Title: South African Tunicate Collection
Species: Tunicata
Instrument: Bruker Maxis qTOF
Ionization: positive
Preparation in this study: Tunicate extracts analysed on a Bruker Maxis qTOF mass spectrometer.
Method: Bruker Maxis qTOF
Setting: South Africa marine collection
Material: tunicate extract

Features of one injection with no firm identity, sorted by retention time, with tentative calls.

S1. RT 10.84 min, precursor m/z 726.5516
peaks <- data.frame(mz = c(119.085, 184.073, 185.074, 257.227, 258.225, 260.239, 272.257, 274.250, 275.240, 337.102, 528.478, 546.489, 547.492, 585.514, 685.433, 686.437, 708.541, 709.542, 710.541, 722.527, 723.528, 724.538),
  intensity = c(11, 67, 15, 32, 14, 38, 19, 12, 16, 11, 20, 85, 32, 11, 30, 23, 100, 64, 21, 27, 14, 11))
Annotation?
Neutral losses: H2O to 708.541, C6H12O6 to 546.489.

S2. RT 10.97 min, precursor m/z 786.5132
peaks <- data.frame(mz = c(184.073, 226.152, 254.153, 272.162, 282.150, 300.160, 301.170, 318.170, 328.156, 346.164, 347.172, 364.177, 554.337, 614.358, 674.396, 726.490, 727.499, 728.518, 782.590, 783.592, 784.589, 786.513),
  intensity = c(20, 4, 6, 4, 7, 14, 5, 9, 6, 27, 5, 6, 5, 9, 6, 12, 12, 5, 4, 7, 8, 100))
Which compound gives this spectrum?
Neutral losses: C2H4O2 to 726.490.

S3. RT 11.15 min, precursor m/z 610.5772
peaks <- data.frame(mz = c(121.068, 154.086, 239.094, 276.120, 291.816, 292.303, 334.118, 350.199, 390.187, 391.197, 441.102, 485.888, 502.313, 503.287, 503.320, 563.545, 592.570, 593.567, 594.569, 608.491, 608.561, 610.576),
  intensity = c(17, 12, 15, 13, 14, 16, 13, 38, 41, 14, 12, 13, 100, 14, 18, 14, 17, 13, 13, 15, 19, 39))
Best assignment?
Tentative composition C38H76NO4+. Much of the strong signal is not assigned to this ion.

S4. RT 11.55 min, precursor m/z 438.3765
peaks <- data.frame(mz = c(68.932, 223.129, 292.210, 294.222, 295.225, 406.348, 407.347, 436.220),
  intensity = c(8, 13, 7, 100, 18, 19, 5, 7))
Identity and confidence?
Ranked ion formulas (unconfirmed): C30H48NO+ (44% of fragment height).

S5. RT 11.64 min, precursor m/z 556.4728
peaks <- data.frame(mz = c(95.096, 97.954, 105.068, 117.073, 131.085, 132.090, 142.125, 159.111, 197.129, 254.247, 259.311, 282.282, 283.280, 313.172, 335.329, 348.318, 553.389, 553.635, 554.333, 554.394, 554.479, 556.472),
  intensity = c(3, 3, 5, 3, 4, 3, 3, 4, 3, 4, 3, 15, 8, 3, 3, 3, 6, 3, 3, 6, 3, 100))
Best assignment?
Tentative composition C36H62NO3+.

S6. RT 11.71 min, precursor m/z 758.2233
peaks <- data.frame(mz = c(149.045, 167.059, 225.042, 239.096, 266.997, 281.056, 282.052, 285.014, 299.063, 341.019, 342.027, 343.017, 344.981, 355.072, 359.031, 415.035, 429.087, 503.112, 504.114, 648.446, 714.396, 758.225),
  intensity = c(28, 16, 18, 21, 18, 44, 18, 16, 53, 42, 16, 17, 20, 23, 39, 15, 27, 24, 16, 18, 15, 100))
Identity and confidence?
Likely siloxane background ion.

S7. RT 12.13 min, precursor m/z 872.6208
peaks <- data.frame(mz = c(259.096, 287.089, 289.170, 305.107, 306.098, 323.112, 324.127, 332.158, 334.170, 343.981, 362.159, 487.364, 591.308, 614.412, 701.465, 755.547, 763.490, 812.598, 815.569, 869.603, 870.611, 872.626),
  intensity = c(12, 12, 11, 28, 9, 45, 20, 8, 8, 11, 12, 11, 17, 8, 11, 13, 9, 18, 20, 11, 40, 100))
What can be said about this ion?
Neutral losses: C2H4O2 to 812.598.

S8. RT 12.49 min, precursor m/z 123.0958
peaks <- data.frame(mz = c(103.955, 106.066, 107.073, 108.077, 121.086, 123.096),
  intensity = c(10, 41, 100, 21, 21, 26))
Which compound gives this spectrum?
No confident match or formula.

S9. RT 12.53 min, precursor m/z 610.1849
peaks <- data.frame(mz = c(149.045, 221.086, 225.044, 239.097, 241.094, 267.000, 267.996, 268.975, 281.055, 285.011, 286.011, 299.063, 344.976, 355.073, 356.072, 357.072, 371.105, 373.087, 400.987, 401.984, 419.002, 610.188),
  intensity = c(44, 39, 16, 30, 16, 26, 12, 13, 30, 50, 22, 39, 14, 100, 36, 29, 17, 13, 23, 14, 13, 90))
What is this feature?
Likely siloxane background ion. This scan alone may not settle the call.
